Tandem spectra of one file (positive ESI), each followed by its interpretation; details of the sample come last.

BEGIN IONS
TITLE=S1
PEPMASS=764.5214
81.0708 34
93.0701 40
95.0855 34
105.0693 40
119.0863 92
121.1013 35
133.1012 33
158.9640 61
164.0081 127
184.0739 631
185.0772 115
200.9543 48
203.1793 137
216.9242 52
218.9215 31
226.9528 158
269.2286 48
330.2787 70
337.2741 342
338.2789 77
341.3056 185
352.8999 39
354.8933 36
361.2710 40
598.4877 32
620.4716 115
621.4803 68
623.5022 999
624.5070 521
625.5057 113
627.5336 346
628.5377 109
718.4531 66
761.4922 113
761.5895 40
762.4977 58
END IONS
Composition C43H75NO8P+; not identified further. RT = 9.8 min

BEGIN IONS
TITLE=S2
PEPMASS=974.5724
164.0078 55 C2H8NNaO4P+
206.0193 152 C4H10NNaO5P+
226.9501 59
228.0837 43 C8H15NNaO5+
242.0189 25
290.0402 406 C8H14NNaO7P+
291.0426 24
308.0505 196
326.0616 999
327.0652 79
328.0624 24
362.9294 23
430.9203 24
649.5145 76
671.5028 141
672.5031 84
769.4743 162
770.4845 106
771.4902 21
804.5524 33
805.5584 21
806.5596 22
812.5166 61
813.5176 26
938.5508 62
939.5562 60
940.5621 24
956.5608 36
957.5677 24
970.5441 25
971.5464 25
972.5437 22
974.5720 553 C51H86NNaO13P+ precursor
END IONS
Likely formula C51H86NO13P ([M+Na]+, ion C51H86NNaO13P+). Another ion of the same compound would help confirm this. RT = 9.7 min

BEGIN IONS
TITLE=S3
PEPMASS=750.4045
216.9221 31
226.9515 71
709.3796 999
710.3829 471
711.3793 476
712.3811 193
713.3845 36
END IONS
Tentative formulas, best first: C37H61NNaO13+ (score 0.28, explains 64%). RT = 10.6 min

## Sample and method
Species: Mus musculus
Instrument: maXis
Preparation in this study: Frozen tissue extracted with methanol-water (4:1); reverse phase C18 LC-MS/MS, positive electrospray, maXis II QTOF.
Study design: Mice on normal chow or a protein restricted diet were gavaged with one of three isotopically labeled conjugated bile acids (Leu-CA, Phe-CA, Tyr-CA). Liver, small intestine and colon were extracted and analysed by LC-MS/MS to follow bile acid metabolism across tissues and diets.
Latitude and longitude as deposited: 32.88 N, 117.23 W
Medium: normal chow
Sex: female
Treatment: gavage of labeled Tyr-CA
Method: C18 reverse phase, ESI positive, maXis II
Material: liver
Extract: methanol-water (4:1)
Study: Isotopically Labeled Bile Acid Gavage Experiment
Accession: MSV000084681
